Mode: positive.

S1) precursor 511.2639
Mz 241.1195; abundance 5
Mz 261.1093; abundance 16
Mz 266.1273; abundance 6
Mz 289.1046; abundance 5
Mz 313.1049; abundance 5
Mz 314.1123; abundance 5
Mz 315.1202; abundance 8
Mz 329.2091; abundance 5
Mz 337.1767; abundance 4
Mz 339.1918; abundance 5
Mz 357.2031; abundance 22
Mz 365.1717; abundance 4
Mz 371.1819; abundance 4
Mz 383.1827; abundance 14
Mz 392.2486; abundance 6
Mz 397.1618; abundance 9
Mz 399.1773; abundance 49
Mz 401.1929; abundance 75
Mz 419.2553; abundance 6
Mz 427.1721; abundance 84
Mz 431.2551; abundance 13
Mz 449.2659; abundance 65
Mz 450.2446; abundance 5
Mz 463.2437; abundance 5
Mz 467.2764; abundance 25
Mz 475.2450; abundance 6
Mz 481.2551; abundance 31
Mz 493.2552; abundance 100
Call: Tentative composition C28H40NaO7+. Confidence 0.83. Retention 4.4 min.
Peak assignments: 241.1195 C14H18NaO2+ | 261.1093 C13H18NaO4+ | 289.1046 C14H18NaO5+ | 313.1049 C16H18NaO5+ | 315.1202 C16H20NaO5+ | 329.2091 C19H30NaO3+ | 337.1767 C20H26NaO3+ | 339.1918 C20H28NaO3+ | 357.2031 C20H30NaO4+ | 365.1717 C21H26NaO4+ | 371.1819 C20H28NaO5+ | 383.1827 C21H28NaO5+ | 397.1618 C21H26NaO6+ | 399.1773 C21H28NaO6+ | 401.1929 C21H30NaO6+ | 419.2553 C26H36NaO3+ loss of C2H4O4 | 427.1721 C22H28NaO7+ loss of C6H12 | 431.2551 C27H36NaO3+ loss of CH4O4 | 449.2659 C27H38NaO4+ loss of CH2O3 | 463.2437 C27H36NaO5+ loss of CH4O2 | 467.2764 C27H40NaO5+ loss of CO2 | 481.2551 C27H38NaO6+ loss of CH2O | 493.2552 C28H38NaO6+ loss of H2O

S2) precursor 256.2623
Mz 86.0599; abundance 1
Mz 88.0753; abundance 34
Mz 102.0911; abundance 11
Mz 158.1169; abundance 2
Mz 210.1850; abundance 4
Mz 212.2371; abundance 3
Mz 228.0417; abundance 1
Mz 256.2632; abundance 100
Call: Candidate ion formulas, none certain: C16H34NO+, score 0.84. Top candidate: [M+H]+ of C16H33NO. Under C16H34NO+: peaks explained: 212.2371 C14H30N+, 102.0911 C5H12NO+, 88.0753 C4H10NO+. Retention 4.1 min.

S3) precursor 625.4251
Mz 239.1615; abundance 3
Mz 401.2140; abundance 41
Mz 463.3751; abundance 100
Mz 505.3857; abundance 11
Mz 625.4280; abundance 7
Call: Neutral losses: C6H10O5 to 463.3751. Candidate ion formulas, none certain: C33H62NaO9+, score 0.55. Top candidate: [M+Na]+ of C33H62O9. Under C33H62NaO9+: fragment formulas: 505.3857 C29H54NaO5+, 463.3751 C27H52NaO4+, 401.2140 C18H34NaO8+. Retention 4.5 min.

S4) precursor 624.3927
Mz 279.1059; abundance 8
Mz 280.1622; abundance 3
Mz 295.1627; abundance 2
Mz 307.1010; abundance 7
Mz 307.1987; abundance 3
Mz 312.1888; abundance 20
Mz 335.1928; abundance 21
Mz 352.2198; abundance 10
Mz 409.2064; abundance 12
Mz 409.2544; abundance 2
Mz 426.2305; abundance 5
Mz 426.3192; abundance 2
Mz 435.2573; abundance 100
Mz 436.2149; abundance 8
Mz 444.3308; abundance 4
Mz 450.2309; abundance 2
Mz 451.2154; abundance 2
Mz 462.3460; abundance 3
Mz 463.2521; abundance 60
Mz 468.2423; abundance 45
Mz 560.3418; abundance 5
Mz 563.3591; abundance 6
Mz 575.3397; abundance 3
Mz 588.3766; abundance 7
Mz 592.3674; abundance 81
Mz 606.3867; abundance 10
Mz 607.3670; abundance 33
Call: Tentative composition C30H58NO12+. Confidence 0.59. Retention 4.1 min.
Peak assignments: 307.1010 C12H19O9+ | 409.2064 C18H33O10+ | 435.2573 C21H39O9+ | 444.3308 C24H46NO6+ | 463.2521 C22H39O10+ | 468.2423 C20H38NO11+ | 560.3418 C28H50NO10+ loss of C2H8O2 | 592.3674 C29H54NO11+ loss of CH4O | 607.3670 C30H55O12+ loss of NH3

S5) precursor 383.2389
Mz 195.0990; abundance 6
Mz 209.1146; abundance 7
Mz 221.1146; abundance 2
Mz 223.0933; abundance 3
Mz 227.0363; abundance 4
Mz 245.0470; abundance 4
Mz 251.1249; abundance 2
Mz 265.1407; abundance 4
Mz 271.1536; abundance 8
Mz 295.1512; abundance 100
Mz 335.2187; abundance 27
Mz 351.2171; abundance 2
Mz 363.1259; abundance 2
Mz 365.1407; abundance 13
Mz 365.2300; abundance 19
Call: Tentative composition C19H36NaO6+. Confidence 0.74. Retention 4.2 min.
Peak assignments: 195.0990 C9H16NaO3+ | 209.1146 C10H18NaO3+ | 265.1407 C13H22NaO4+ | 271.1536 C14H23O5+ | 295.1512 C14H24NaO5+ loss of C5H12O | 335.2187 C18H32NaO4+ loss of CH4O2 | 365.2300 C19H34NaO5+ loss of H2O

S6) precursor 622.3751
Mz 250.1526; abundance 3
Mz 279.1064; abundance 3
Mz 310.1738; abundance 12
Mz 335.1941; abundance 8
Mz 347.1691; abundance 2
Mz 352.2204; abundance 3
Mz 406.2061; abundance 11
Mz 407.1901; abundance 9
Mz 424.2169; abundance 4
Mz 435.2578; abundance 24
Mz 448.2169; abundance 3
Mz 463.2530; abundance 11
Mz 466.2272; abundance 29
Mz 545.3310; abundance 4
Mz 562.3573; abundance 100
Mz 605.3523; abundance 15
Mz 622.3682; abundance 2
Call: Neutral losses: C2H4O2 to 562.3573. Retention 4.1 min.

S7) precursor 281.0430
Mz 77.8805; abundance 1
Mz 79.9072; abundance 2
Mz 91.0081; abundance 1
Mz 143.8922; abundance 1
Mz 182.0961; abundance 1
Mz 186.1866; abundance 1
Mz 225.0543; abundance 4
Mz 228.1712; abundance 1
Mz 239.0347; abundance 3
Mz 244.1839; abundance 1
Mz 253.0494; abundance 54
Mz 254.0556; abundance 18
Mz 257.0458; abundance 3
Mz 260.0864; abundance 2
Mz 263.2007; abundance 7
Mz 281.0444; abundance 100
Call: Tentative composition C16H9O5+. Confidence 0.88. Retention 4.1 min.
Peak assignments: 225.0543 C14H9O3+ loss of C2O2 | 253.0494 C15H9O4+ loss of CO | 281.0444 C16H9O5+ precursor

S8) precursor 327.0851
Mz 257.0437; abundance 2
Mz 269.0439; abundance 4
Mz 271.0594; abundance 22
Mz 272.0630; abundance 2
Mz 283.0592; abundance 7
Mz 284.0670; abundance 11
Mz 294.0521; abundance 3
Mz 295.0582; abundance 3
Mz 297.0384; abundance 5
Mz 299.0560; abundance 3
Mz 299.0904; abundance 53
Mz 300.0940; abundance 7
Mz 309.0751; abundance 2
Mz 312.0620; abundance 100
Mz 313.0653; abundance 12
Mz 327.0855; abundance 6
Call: [M+H]+ of C18H14O6; a weak lead is Dihydrosterigmatocystin, COc1cc2c(c3oc4cccc(O)c4c(=O)c13)C1CCOC1O2 or something close to it. Confidence 0.50. Retention 4.1 min.
Peak assignments: 271.0594 C15H11O5+ loss of C3H4O | 283.0592 C16H11O5+ loss of C2H4O | 284.0670 C16H12O5+• | 297.0384 C16H9O6+ loss of C2H6 | 299.0904 C17H15O5+ loss of CO | 312.0620 C17H12O6+• | 327.0855 C18H15O6+ precursor
Structure candidates for C18H14O6 [M+H]+, most likely first: Dihydrosterigmatocystin, COc1cc2c(c3oc4cccc(O)c4c(=O)c13)C1CCOC1O2 0.35 | COc1cc2c(c3oc4cccc(O)c4c(=O)c13)C1COC(C1)O2 0.09 | COc1cccc2oc3c4c(cc(O)c3c(=O)c12)OC1OCCC41 0.04 | other 0.52

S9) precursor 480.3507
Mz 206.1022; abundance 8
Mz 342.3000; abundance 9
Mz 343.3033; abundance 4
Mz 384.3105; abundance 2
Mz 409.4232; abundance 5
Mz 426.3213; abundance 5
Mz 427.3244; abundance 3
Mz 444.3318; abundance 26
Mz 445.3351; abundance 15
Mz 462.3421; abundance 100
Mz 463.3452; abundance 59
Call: Likely formula C24H49NO8 ([M+H]+, ion C24H50NO8+). Confidence 0.73. Retention 4.4 min.
Peak assignments: 206.1022 C8H16NO5+ | 342.3000 C20H40NO3+ | 426.3213 C24H44NO5+ loss of 3 H2O | 444.3318 C24H46NO6+ loss of 2 H2O | 462.3421 C24H48NO7+ loss of H2O
Structure candidates for C24H49NO8 [M+H]+, most likely first: CCCCCCCCCCCCCCC(O)C(O)C(N)C(O)C1OC(CO)C(O)C(O)C1O 0.16 | CCCCCCCCCCCCCCCC(O)C(N)C(O)C1(O)OC(CO)C(O)C(O)C1O 0.05 | CCCCCCCCCCCCCCC(O)C(O)C(N)COC(O)C(O)=C(O)C(O)CCO 0.05 | other 0.74

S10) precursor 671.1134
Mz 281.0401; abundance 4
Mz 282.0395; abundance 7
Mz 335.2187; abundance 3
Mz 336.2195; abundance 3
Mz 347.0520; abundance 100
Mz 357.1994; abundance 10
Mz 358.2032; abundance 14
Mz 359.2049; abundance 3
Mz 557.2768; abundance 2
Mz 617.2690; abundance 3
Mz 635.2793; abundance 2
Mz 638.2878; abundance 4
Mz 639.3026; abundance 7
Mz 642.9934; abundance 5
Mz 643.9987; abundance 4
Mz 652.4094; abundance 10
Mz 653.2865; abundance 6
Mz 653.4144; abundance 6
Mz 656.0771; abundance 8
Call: Likely Sterigmatocystin, COc1cc2c(c3oc4cccc(O)c4c(=O)c13)C1C=COC1O2 (C18H12O6, [2M+Na]+). Likely class: Benzopyrans. This ion alone may not settle the call. Confidence 0.75. Retention 4.3 min.
Peak assignments: 347.0520 C18H12NaO6+

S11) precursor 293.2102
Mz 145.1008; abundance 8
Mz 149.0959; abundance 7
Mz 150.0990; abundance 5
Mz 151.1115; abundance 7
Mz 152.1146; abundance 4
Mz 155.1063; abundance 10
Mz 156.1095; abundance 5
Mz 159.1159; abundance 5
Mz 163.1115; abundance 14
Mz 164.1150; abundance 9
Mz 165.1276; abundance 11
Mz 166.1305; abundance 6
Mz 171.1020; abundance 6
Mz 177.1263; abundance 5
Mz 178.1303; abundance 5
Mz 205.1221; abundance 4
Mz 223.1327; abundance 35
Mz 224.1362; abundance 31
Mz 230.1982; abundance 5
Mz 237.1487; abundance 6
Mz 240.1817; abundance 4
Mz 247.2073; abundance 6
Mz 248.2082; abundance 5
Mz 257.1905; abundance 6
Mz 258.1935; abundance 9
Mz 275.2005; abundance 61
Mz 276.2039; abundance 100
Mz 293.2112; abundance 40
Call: The ion is C18H29O3+. Retention 4.1 min.

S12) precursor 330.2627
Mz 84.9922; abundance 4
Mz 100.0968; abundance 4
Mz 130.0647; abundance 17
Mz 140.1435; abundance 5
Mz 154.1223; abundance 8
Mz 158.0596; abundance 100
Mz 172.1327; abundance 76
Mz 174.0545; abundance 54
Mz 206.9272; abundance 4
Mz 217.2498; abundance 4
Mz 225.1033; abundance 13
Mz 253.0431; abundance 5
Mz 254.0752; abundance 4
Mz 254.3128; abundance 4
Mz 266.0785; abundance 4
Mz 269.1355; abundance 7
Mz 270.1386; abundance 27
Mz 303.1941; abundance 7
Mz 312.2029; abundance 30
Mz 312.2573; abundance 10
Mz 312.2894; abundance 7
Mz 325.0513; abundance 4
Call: The ion is C18H36NO4+. Retention 4.4 min.

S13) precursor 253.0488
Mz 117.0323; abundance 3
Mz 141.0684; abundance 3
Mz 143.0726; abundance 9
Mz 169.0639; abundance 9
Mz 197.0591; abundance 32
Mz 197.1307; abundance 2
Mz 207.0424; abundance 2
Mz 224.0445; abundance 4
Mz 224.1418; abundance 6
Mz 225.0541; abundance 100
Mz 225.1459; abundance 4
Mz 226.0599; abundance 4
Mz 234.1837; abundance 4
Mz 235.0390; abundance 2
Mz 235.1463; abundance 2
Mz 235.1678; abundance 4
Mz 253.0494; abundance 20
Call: Neutral losses: CO to 225.0541. Candidate ion formulas, none certain: C15H9O4+, score 0.88. Top candidate: [M+H]+ of C15H8O4. Under C15H9O4+: peaks explained: 225.0541 C14H9O3+, 197.0591 C13H9O2+, 169.0639 C12H9O+. Retention 4.3 min.

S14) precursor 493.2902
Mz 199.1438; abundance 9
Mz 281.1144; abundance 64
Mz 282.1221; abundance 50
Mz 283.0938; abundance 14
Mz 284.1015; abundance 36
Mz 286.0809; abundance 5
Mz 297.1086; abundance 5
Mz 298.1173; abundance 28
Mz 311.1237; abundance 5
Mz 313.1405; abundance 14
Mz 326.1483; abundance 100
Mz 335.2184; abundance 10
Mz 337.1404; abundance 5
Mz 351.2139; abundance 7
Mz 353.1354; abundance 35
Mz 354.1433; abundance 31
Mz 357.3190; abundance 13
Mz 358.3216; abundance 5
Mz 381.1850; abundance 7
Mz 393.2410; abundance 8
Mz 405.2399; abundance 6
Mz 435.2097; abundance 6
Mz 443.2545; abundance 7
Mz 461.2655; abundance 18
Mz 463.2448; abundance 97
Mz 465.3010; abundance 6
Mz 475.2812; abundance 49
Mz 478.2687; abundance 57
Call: Neutral losses: H2O to 475.2812, CH4O to 461.2655. Candidate ion formulas, none certain: C29H42NaO5+, score 0.23. Retention 4.3 min.

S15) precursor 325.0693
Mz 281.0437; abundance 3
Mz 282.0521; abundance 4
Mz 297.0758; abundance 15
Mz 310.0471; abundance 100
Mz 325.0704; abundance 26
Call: Likely Sterigmatocystin, COc1cc2c(c3oc4cccc(O)c4c(=O)c13)C1C=COC1O2 or a close isomer (C18H12O6, [M+H]+). Likely class: Benzopyrans. Confidence 0.88. Retention 4.2 min.
Peak assignments: 297.0758 C17H13O5+ loss of CO | 310.0471 C17H10O6+• | 325.0704 C18H13O6+ precursor
Structure candidates for C18H12O6 [M+H]+, most likely first: Sterigmatocystin, COc1cc2c(c3oc4cccc(O)c4c(=O)c13)C1C=COC1O2 0.40 | other 0.60

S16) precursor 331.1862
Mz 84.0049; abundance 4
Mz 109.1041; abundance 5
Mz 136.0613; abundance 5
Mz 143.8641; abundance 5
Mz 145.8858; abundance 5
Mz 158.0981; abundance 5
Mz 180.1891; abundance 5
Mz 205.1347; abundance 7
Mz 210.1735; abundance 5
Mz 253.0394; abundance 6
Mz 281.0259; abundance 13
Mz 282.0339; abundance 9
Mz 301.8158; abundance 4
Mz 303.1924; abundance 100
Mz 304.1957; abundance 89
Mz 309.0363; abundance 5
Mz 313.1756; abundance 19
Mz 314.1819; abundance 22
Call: Neutral losses: H2O to 313.1756, CO to 303.1924. Small ions: 136.0613 C5H6N5+. Retention 4.3 min.

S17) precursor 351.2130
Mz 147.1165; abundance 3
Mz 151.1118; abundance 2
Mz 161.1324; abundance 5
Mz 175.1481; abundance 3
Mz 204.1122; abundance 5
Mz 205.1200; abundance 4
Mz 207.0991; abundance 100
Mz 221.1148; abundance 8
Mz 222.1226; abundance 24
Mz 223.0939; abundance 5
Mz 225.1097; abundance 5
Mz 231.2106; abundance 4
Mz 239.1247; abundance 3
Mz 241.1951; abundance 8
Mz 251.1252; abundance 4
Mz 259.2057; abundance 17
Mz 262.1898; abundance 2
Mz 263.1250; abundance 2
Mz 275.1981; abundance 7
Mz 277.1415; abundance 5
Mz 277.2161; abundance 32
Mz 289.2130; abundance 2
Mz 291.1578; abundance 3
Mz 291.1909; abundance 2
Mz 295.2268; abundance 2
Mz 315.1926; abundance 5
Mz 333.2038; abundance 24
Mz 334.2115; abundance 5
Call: Neutral losses: H2O to 333.2038. Small ions: 161.1324 C12H17+. Candidate ion formulas, none certain: C18H32NaO5+, score 0.19. Retention 4.1 min.

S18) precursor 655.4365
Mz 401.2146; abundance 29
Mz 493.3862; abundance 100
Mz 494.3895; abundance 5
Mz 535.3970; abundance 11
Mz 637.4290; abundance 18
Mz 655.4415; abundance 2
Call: Neutral losses: H2O to 637.4290, C6H10O5 to 493.3862. Candidate ion formulas, none certain: C34H64NaO10+, score 0.69. Top candidate: [M+Na]+ of C34H64O10. Under C34H64NaO10+: main product ions: 637.4290 C34H62NaO9+, 493.3862 C28H54NaO5+, 401.2146 C18H34NaO8+. Retention 4.4 min.

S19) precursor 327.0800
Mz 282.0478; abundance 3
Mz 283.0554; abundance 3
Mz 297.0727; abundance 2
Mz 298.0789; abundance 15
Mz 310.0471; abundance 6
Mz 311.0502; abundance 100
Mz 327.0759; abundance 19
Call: Candidate ion formulas, none certain: C13H15N2O8+, score 0.24. Retention 4.2 min.

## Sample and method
Sample origin: Aspergillus sp. 3G and Phellinus noxius
Instrument: LTQ Orbitrap Elite
Preparation in this study: Coculture extract analysed by LC-MS/MS on an LTQ Orbitrap Elite in positive mode.
Sample: method: positive mode, LTQ Orbitrap Elite; treatment: co-culture with Phellinus noxius; strain: 3G
Study: Aspergillus 3G cocultured with Phellinus noxius
Keywords: Aspergillus, Phellinus, fellutamides
